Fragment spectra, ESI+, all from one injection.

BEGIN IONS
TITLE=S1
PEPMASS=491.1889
81.0705 1 C6H9+
91.0548 1 C7H7+
129.0699 1 C10H9+
137.0598 6 C8H9O2+
151.0751 2 C9H11O2+
161.0598 3 C10H9O2+
162.0286 3 C7H7NaO3+•
175.0757 2 C11H11O2+
249.0919 1 C17H13O2+
277.0850 2
295.0954 2 C16H16NaO4+ (C7H16O6 lost)
309.1117 2
351.1417 1 C16H24NaO7+ (C7H8O3 lost)
491.1884 100 C23H32NaO10+ (precursor)
END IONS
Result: Ion formula probably C23H32NaO10+. Estimated probability 0.82. Collision energy 27.5.

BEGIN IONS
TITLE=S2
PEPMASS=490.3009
67.0550 40 C5H7+
79.0548 33 C6H7+
81.0705 93 C6H9+
91.0547 37 C7H7+
93.0702 33 C7H9+
105.0702 47 C8H9+
119.0856 42 C9H11+
121.1013 32 C9H13+
123.1168 31 C9H15+
147.1167 100 C11H15+
165.1274 59 C11H17O+
229.1433 95 C12H21O4+
337.1634 37
355.1747 40
END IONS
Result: Ion formula probably C24H44NO9+. Estimated probability 0.62. Collision energy 27.5.

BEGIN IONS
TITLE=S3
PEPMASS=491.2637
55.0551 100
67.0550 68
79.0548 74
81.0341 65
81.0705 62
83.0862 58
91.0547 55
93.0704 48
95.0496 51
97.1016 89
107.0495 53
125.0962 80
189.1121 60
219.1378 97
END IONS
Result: Fragments with one fitting formula: 125.0962 C8H13O+, 107.0495 C7H7O+, 97.1016 C7H13+, 95.0496 C6H7O+, 93.0704 C7H9+, 91.0547 C7H7+, 83.0862 C6H11+, 81.0705 C6H9+, 81.0341 C5H5O+, 79.0548 C6H7+. Possible markers: 91.0547 (benzyl or tropylium). Collision energy 27.5.

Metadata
Study organism: Stachyurus yunnanensis
Mass spectrometer: Q Exactive
Title: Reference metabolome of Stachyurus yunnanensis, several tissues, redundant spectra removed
